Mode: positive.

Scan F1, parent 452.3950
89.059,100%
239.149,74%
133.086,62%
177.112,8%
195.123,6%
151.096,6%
[M+NH4]+ of C24H50O6; probably CCCCCCCCCCCCCCOCCOCCOCCOCCOCCO or a near isomer. Confidence 0.75. It comes off at 708 s.
Peaks: 151.096 = C6H15O4+ | 195.123 = C8H19O5+ | 239.149 = C10H23O6+
Structure candidates for C24H50O6 [M+NH4]+, most likely first: CCCCCCCCCCCCCCOCCOCCOCCOCCOCCO 75% | none of these 25%

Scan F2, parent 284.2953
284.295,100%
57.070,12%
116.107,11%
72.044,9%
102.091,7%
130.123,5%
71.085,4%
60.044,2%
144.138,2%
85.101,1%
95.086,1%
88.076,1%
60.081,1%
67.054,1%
Tentatively N,N-dimethylhexadecanamide, CCCCCCCCCCCCCCCC(=O)N(C)C or a related isomer (C18H37NO, [M+H]+). Confidence 0.60. It comes off at 710 s.
Peaks: 57.070 = C4H9+ | 60.044 = C2H6NO+ | 60.081 = C3H10N+ | 67.054 = C5H7+ | 71.085 = C5H11+ | 72.044 = C3H6NO+ | 85.101 = C6H13+ (C12H25NO lost) | 88.076 = C4H10NO+ (C14H28 lost) | 95.086 = C7H11+ (C11H27NO lost) | 102.091 = C5H12NO+ (C13H26 lost) | 116.107 = C6H14NO+ (C12H24 lost) | 130.123 = C7H16NO+ (C11H22 lost) | 144.138 = C8H18NO+ (C10H20 lost) | 284.295 = precursor
Structure candidates for C18H37NO [M+H]+, most likely first: N,N-dimethylhexadecanamide, CCCCCCCCCCCCCCCC(=O)N(C)C 60% | none of these 40%

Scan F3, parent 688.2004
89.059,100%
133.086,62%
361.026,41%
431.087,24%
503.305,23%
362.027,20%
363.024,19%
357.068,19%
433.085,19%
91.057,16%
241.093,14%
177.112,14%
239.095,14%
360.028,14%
Low-mass fragments fit 89.059 C4H9O2+. It comes off at 710 s.

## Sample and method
Organism: Burkholderia
Acquired on: Orbitrap ID-X
Extract: methanol pellet extraction
Method: Orbitrap ID-X LC-MS/MS
Title: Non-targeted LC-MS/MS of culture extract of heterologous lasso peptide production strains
Tags: Lasso Peptides, Heterologous Production, Natural Products
